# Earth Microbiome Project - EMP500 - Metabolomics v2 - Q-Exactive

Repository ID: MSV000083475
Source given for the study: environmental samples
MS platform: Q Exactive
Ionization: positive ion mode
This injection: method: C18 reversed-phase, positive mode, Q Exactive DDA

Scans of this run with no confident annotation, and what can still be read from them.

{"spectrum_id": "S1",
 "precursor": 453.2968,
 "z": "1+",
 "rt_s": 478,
 "msms": [[57.070, 222, "C4H9+"], [59.050, 179, "C3H7O+"], [71.086, 150, "C5H11+"], [81.070, 98, "C6H9+"], [83.086, 112, "C6H11+"], [85.101, 85, "C6H13+"], [89.060, 251], [95.086, 83, "C7H11+"], [97.065, 109, "C6H9O+"], [97.101, 92, "C7H13+"], [103.075, 156, "C5H11O2+"], [109.101, 107, "C8H13+"], [119.085, 70, "C9H11+"], [121.101, 111, "C9H13+"], [133.086, 147], [193.049, 70, "C10H9O4+"], [417.276, 241], [435.286, 1000, "C27H40NaO3+ loss of H2O"]]}
Call: Ion formula probably C27H42NaO4+. This scan alone may not settle the call.

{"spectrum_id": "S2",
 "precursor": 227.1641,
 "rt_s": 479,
 "msms": [[69.034, 190, "C4H5O+"], [71.049, 253, "C4H7O+"], [85.065, 134, "C5H9O+"], [90.977, 672], [95.086, 132, "C7H11+"], [97.101, 156, "C7H13+"], [99.044, 208, "C5H7O2+"], [99.080, 146, "C6H11O+"], [107.085, 213, "C8H11+"], [109.101, 1000, "C8H13+"], [121.101, 145, "C9H13+"], [123.080, 425, "C8H11O+"], [125.096, 750, "C8H13O+"], [127.112, 246, "C8H15O+"], [133.101, 161, "C10H13+ loss of C3H10O3"], [151.112, 483, "C10H15O+ loss of C3H8O2"], [191.143, 158, "C13H19O+ loss of 2 H2O"], [209.153, 266, "C13H21O2+ loss of H2O"]]}
Call: Ion C13H23O3+, likely [M+H]+ of C13H22O3; structure open.

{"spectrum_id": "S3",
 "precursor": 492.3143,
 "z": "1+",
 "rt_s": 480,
 "msms": [[57.070, 86, "C4H9+"], [71.013, 105, "C3H3O2+"], [89.023, 1000, "C3H5O3+"], [89.060, 45, "C4H9O2+"], [99.008, 129, "C4H3O3+"], [127.076, 38], [145.086, 520, "C7H13O3+"], [261.098, 42, "C11H17O7+"], [317.159, 167, "C15H25O7+"]]}
Call: Ion C24H46NO9+, likely [M+NH4]+ of C24H42O9; structure open.

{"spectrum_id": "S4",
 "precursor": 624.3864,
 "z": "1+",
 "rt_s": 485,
 "msms": [[57.070, 96, "C4H9+"], [85.101, 88, "C6H13+"], [89.060, 140, "C4H9O2+"], [93.069, 74, "C7H9+"], [133.086, 78, "C6H13O3+"], [162.979, 113, "C4H4O5P+"], [180.990, 879, "C4H6O6P+"], [187.132, 180, "C10H19O3+"], [209.965, 74], [216.990, 81, "C7H6O6P+"], [219.006, 173, "C7H8O6P+"], [235.000, 450, "C7H8O7P+"], [237.052, 211, "C8H14O6P+"], [244.985, 132, "C8H6O7P+"], [262.995, 1000, "C8H8O8P+"], [319.058, 202, "C12H16O8P+"], [375.121, 101], [449.191, 219]]}
Call: Ion formula probably C30H59NO10P+.

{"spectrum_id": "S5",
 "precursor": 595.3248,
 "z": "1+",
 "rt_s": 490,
 "msms": [[57.070, 302, "C4H9+"], [71.013, 84, "C3H3O2+"], [89.023, 472, "C3H5O3+"], [98.984, 69, "H4O4P+"], [99.008, 785, "C4H3O3+"], [117.018, 102, "C4H5O4+"], [134.984, 34], [145.086, 61, "C7H13O3+"], [152.995, 231, "C3H6O5P+"], [155.070, 89, "C8H11O3+"], [162.979, 211, "C4H4O5P+"], [173.081, 71, "C8H13O4+"], [180.989, 1000, "C4H6O6P+"], [199.000, 54, "C4H8O7P+"], [237.053, 88, "C8H14O6P+"], [253.048, 41, "C8H14O7P+"], [353.065, 32], [409.126, 59, "C16H26O10P+"]]}
Call: Ion formula probably C28H52O11P+.

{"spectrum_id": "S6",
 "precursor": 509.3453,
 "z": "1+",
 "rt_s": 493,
 "msms": [[57.070, 102, "C4H9+"], [71.086, 70, "C5H11+"], [81.070, 31, "C6H9+"], [83.085, 46, "C6H11+"], [89.060, 44], [95.086, 43, "C7H11+"], [123.905, 27], [197.079, 275, "C8H14NaO4+"], [228.739, 29], [277.028, 28], [313.273, 135, "C19H37O3+"], [373.266, 38], [509.344, 1000, "C27H50NaO7+ precursor"]]}
Call: Ion C27H50NaO7+, likely [M+Na]+ of C27H50O7; structure open.

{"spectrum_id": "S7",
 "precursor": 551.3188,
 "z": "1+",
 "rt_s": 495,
 "msms": [[57.070, 7], [229.774, 7], [361.039, 7], [393.189, 22, "C19H30NaO7+"], [421.184, 24, "C20H30NaO8+"], [449.251, 198, "C23H38NaO7+"], [451.267, 52, "C23H40NaO7+"], [477.246, 128, "C24H38NaO8+ loss of C4H10O"], [495.259, 37], [551.318, 1000, "C28H48NaO9+ precursor"]]}
Call: Ion C28H48NaO9+, likely [M+Na]+ of C28H48O9; structure open. This ion alone may not settle the call.

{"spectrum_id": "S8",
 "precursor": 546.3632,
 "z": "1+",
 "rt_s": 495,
 "msms": [[169.049, 62, "C8H9O4+"], [177.054, 371, "C10H9O3+"], [179.070, 295, "C10H11O3+"], [195.065, 103, "C10H11O4+"], [205.050, 197, "C11H9O4+"], [207.065, 224, "C11H11O4+"], [223.060, 780, "C11H11O5+"], [225.075, 66, "C11H13O5+"], [233.043, 58], [241.072, 69], [251.055, 1000, "C12H11O6+"], [269.065, 393, "C12H13O7+"], [279.122, 152, "C15H19O5+"], [297.133, 72, "C15H21O6+"], [307.117, 93], [325.128, 319], [381.189, 175], [532.293, 53]]}
Call: Ion C28H52NO9+, likely [M+NH4]+ of C28H48O9; structure open.
